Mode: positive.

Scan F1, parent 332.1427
85.0281 68 C4H5O2+
105.0330 111 C7H5O+
116.1070 143 C6H14NO+
123.1177 44 C9H15+
131.0855 45 C10H11+
137.0589 128
149.0599 999 C9H9O2+
150.0636 72
151.0737 45
163.0748 115 C10H11O2+
175.0700 46
182.0824 40 C9H12NO3+
189.0483 76
189.0931 56 C9H14FO3+
191.0611 43 C10H8FN2O+
203.0624 61 C11H8FN2O+
204.0678 89
231.0573 148 C12H8FN2O2+
245.1116 282
246.1134 69
286.1382 49
288.1512 538 C16H19FN3O+ loss of CO2
289.1543 71
314.1256 42
330.2255 177
332.1430 987 C17H19FN3O3+ precursor
Ion C17H19FN3O3+, likely [M+H]+ of C17H18FN3O3; structure open. Estimated probability 0.83. Retention 2.8 min.

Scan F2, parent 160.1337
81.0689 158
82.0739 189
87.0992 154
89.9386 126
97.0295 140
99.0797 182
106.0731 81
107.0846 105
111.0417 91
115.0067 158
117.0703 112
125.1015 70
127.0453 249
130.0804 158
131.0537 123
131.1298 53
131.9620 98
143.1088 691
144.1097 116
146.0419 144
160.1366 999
By mass alone: 131.1298 C5H15N4+. Formula: undetermined. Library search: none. Retention 2.8 min.

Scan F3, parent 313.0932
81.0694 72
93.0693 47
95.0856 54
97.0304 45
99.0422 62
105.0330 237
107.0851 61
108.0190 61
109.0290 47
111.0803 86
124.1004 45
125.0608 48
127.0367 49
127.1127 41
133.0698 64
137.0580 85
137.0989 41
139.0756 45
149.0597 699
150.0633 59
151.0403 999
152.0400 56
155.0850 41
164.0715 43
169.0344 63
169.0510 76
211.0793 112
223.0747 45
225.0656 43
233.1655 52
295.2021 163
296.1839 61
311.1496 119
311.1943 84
Ion C14H17O8+, likely [M+H]+ of C14H16O8; structure open. Retention 2.9 min.

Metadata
Organism or sample type: Homo sapiens
Acquired on: maXis
Treatment: antibiotic use: <1 week
Cesarean delivery: No
Clinical group: rotavirus vaccine responder
Extract: 90% ethanol
Material: stool
Study: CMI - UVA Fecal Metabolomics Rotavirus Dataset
